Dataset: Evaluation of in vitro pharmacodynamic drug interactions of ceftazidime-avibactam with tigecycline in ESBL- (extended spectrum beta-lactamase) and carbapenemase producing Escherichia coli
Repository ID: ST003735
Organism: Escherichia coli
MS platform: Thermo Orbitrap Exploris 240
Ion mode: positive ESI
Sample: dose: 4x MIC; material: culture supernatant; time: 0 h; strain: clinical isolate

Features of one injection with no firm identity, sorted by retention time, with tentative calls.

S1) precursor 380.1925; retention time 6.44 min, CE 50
83.060 6 C4H7N2+
84.044 14 C4H6NO+
86.096 25 C5H12N+
93.045 3
95.060 4
110.071 100 C5H8N3+
120.080 2
156.077 55 C6H10N3O2+
197.127 6
380.195 4 precursor
ID: Tentative composition C17H26N5O5+. Confidence 0.84.

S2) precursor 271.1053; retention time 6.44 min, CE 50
56.050 25 C3H6N+
70.065 49 C4H8N+
83.097 22
86.096 32 C5H12N+ loss of C5H8KNO4
112.112 100 C7H14N+ loss of C3H6KNO4
162.123 21
ID: Likely formula C10H20N2O4 ([M+K]+, ion C10H20KN2O4+). Likely class: Carboxylic acids and derivatives. Another ion of the same compound would help confirm this. Confidence 0.90.

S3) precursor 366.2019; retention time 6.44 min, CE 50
69.070 2
70.065 3
86.096 100 C5H12N+
93.045 3
95.060 6 C5H7N2+
110.071 57 C5H8N3+
116.070 4
119.049 4 C8H7O+
123.044 3
136.076 19 C8H10NO+
137.180 2
157.134 14 C8H17N2O+
165.055 10 C9H9O3+
178.134 13 C10H16N3+ loss of C8H12O5
182.081 14 C9H12NO3+ loss of C9H16N2O2
223.155 19
251.149 5
253.118 3
ID: Tentatively Ile-Ala-Tyr, CCC(C)C(N)C(=O)NC(C)C(=O)NC(Cc1ccc(O)cc1)C(=O)O or a related isomer (C18H27N3O5, [M+H]+). Likely class: Polypeptides. Confidence 0.52.
Chance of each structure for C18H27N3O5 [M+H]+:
0.16 Leu-Ala-Tyr, CC(C)CC(N)C(=O)NC(C)C(=O)NC(Cc1ccc(O)cc1)C(=O)O
0.10 Ile-Ala-Tyr, CCC(C)C(N)C(=O)NC(C)C(=O)NC(Cc1ccc(O)cc1)C(=O)O
0.74 not listed

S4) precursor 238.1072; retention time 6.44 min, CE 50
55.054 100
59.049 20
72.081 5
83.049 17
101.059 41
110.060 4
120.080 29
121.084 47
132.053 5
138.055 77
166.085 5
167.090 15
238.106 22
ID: By mass alone: 138.055 C7H8NO2+, 120.080 C8H10N+, 101.059 C5H9O2+, 83.049 C5H7O+, 59.049 C3H7O+, 55.054 C4H7+. Possible markers: 120.080 (phenylalanine immonium). The spectrum may be mixed.

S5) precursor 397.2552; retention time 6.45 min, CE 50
70.065 100 C4H8N+
72.081 13 C4H10N+
84.081 11 C5H10N+
86.097 8 C5H12N+
96.081 64 C6H10N+
98.096 55 C6H12N+
116.071 11 C5H10NO2+
124.075 8 C7H10NO+
158.092 7 C6H12N3O2+
169.133 17 C9H17N2O+
175.119 12 C6H15N4O2+
195.149 17 C11H19N2O+
213.122 5 C10H17N2O3+ loss of C8H16N4O
254.283 5
300.167 15
312.677 5
354.213 20 C16H28N5O4+ loss of C2H5N
380.232 6
397.259 27 precursor
ID: Tentative composition C18H33N6O4+. Confidence 0.53.

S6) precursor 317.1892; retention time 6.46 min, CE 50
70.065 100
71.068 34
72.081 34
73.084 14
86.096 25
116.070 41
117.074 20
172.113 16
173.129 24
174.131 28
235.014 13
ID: Likely formula C14H25N3O5 ([M+H]+, ion C14H26N3O5+). The selected precursor is its M+1 isotope peak. Confidence 0.71.

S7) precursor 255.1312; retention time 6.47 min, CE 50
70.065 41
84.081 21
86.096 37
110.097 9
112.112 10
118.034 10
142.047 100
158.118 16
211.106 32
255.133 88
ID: By mass alone: 158.118 C8H16NO2+, 112.112 C7H14N+, 110.097 C7H12N+, 86.096 C5H12N+, 84.081 C5H10N+, 70.065 C4H8N+. Possible markers: 86.096 (leucine or isoleucine immonium), 84.081 (lysine or pipecolate immonium), 70.065 (proline immonium). Formula candidates: C10H20N2NaO4+, score 0.47.

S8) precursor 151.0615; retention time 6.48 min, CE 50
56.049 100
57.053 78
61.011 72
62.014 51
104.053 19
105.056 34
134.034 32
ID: Ion formula C5H12NO2S+; adduct and structure open. The selected precursor is its M+1 isotope peak.

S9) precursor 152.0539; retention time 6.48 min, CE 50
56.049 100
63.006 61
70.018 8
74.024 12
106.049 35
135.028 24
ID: Precursor loses NH3 to 135.028, CH2O2 to 106.049.

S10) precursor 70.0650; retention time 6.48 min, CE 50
41.038 1 C3H5+ loss of CH3N
43.054 1 C3H7+ loss of HCN
68.049 1
70.065 100 precursor
ID: Ion formula C4H8N+; adduct and structure open. Possibly formed in the source. Confidence 0.99.

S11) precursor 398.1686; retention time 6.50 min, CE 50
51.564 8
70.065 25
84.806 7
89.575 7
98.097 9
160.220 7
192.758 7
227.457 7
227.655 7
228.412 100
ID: Tentative composition C19H25N3NaO5+. Another ion of the same compound would help confirm this. Much of the strong signal is not assigned to this ion.

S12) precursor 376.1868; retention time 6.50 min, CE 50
56.050 3
70.065 100 C4H8N+
72.081 8 C4H10N+
84.044 5 C4H6NO+
84.081 4
86.097 3
91.054 2
116.071 8 C5H10NO2+
120.081 16 C8H10N+
129.103 3
136.076 14 C8H10NO+
153.102 4
158.060 8 C10H8NO+
166.086 4 C9H12NO2+
183.113 3
201.102 7 C12H13N2O+ loss of C7H13NO4
215.140 3
233.128 14 C13H17N2O2+ loss of C6H9NO3
279.136 3
ID: Tentatively Pro-Tyr-Pro, O=C(NC(Cc1ccc(O)cc1)C(=O)N1CCCC1C(=O)O)C1CCCN1 or a related isomer (C19H25N3O5, [M+H]+). Confidence 0.51.
Chance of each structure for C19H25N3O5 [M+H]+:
0.24 Pro-Tyr-Pro, O=C(NC(Cc1ccc(O)cc1)C(=O)N1CCCC1C(=O)O)C1CCCN1
0.76 not listed

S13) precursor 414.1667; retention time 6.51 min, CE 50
70.065 100 C4H8N+
72.081 18 C4H10N+
86.096 8 C5H12N+
127.086 31 C6H11N2O+
143.118 12 C7H15N2O+
155.081 17 C7H11N2O2+
167.082 2
171.113 3
187.108 27 C8H15N2O3+
227.104 2
244.128 10 C10H18N3O4+ loss of C6H11NaO2S
283.127 5
353.180 3
414.167 3 precursor
ID: Tentatively Glu-Leu-Met, CSCCC(NC(=O)C(CC(C)C)NC(=O)C(N)CCC(=O)O)C(=O)O or a related isomer (C16H29N3O6S, [M+Na]+). Another ion of the same compound would help confirm this. Confidence 0.51. The spectrum may be mixed.

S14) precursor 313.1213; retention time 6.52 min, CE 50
56.049 100 C3H6N+
61.011 68 C2H5S+
70.065 7 C4H8N+
72.081 5 C4H10N+
82.065 4
91.054 4 C7H7+
95.061 12 C5H7N2+
95.959 4
104.053 55 C4H10NS+
110.071 16
120.081 6 C8H10N+ loss of C6H11NO4S
123.044 7 C7H7O2+ loss of C7H14N2O2S
130.069 9 C6H12NS+ loss of C8H9NO4
136.076 17 C8H10NO+ loss of C6H11NO3S
138.103 9
154.160 5
156.076 3
182.082 7 C9H12NO3+ loss of C5H9NOS
251.202 4
265.120 5
ID: Likely Methionyl-tyrosine, CSCCC(N)C(=O)NC(Cc1ccc(O)cc1)C(=O)O or a close isomer (C14H20N2O4S, [M+H]+). Likely class: Carboxylic acids and derivatives. Confidence 0.73.
Chance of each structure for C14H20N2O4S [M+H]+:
0.73 Methionyl-tyrosine, CSCCC(N)C(=O)NC(Cc1ccc(O)cc1)C(=O)O
0.04 CSCCC(N)C(=O)Oc1ccc(CC(N)C(=O)O)cc1
0.23 not listed

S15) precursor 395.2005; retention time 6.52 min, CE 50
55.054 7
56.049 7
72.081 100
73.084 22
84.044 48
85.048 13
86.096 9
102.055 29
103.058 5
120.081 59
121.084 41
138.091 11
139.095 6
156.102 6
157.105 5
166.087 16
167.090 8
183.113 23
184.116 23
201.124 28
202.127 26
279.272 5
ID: Likely Glu-Val-Phe, CC(C)C(NC(=O)C(N)CCC(=O)O)C(=O)NC(Cc1ccccc1)C(=O)O or a close isomer (C19H27N3O6, [M+H]+). Likely class: Polypeptides. The selected precursor is its M+1 isotope peak. Confidence 0.80.

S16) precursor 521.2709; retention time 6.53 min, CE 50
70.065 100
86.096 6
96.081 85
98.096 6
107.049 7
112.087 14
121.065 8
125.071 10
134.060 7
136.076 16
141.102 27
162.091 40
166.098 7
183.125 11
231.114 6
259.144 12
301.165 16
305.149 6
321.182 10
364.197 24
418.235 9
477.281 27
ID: Precursor loses CO2 to 477.281. By mass alone: 166.098 C8H12N3O+, 141.102 C7H13N2O+, 136.076 C8H10NO+, 125.071 C6H9N2O+, 121.065 C8H9O+, 112.087 C5H10N3+, 107.049 C7H7O+, 98.096 C6H12N+, 96.081 C6H10N+, 86.096 C5H12N+, 70.065 C4H8N+. Possible markers: 136.076 (tyrosine immonium), 70.065 (proline immonium). Formula candidates: C24H37N6O7+, score 0.43.

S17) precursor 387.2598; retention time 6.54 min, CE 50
56.049 10 C3H6N+
58.065 11 C3H8N+
70.065 100 C4H8N+
72.081 9 C4H10N+
74.060 9 C3H8NO+
84.045 4
84.081 32 C5H10N+
86.096 11 C5H12N+
108.081 3
110.096 25 C7H12N+
127.087 7 C6H11N2O+
129.102 12 C6H13N2O+
155.083 3
155.118 14 C8H15N2O+
173.129 12 C8H17N2O2+
187.108 23 C8H15N2O3+
212.140 5
217.119 4 C9H17N2O4+ loss of C9H18N2O
221.129 9
229.155 3
239.140 13
286.214 3
ID: Tentative composition C18H35N4O5+. Confidence 0.53. The spectrum may be mixed.

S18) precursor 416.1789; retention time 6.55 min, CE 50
58.065 15 C3H8N+
70.065 47 C4H8N+
72.081 21 C4H10N+
82.074 11
84.081 16 C5H10N+
86.097 19 C5H12N+
95.973 10
124.037 17 C4H7NNaO2+
170.042 26 C5H9NNaO4+
188.069 34 C9H11NNaO2+
269.110 100 C10H18N2NaO5+ loss of C9H9NO
271.820 11
287.137 34
371.883 11
416.179 58 precursor
ID: Likely Glu-Val-Phe, CC(C)C(NC(=O)C(N)CCC(=O)O)C(=O)NC(Cc1ccccc1)C(=O)O or a close isomer (C19H27N3O6, [M+Na]+). Confidence 0.78.
Chance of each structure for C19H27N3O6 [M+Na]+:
0.78 Glu-Val-Phe, CC(C)C(NC(=O)C(N)CCC(=O)O)C(=O)NC(Cc1ccccc1)C(=O)O
0.22 not listed

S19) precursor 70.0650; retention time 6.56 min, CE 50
41.038 1 C3H5+ loss of CH3N
43.054 1 C3H7+ loss of HCN
68.049 1
70.065 100 precursor
ID: Ion formula C4H8N+; adduct and structure open. Confidence 0.99.

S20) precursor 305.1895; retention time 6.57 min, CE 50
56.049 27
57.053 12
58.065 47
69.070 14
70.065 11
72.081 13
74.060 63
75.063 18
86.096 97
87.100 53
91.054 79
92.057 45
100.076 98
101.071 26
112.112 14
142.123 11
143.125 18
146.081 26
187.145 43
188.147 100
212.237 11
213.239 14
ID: Ion formula C13H26N3O5+; adduct and structure open. The selected precursor is its M+1 isotope peak. Confidence 0.98.

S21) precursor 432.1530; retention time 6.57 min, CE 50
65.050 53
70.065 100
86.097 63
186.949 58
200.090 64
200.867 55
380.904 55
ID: Tentative composition C19H27KN3O6+. Another ion of the same compound would help confirm this.

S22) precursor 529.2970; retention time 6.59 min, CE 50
68.049 13 C4H6N+
70.065 25 C4H8N+
72.081 56 C4H10N+
86.060 100 C4H8NO+
86.096 25 C5H12N+
101.060 4 C5H9O2+
118.086 4 C5H12NO2+
129.102 14 C6H13N2O+
143.081 66 C6H11N2O2+
143.118 12 C7H15N2O+
157.097 6 C7H13N2O2+
171.076 88 C7H11N2O3+
188.103 4
189.123 6 C8H17N2O3+
242.150 10 C11H20N3O3+
244.127 2
246.146 3
266.115 4
270.144 25 C12H20N3O4+
341.182 3
359.194 16 C17H29NO7+•
412.256 3
ID: Likely formula C23H40N6O8 ([M+H]+, ion C23H41N6O8+). Likely class: Carboxylic acids and derivatives. Confidence 0.88.
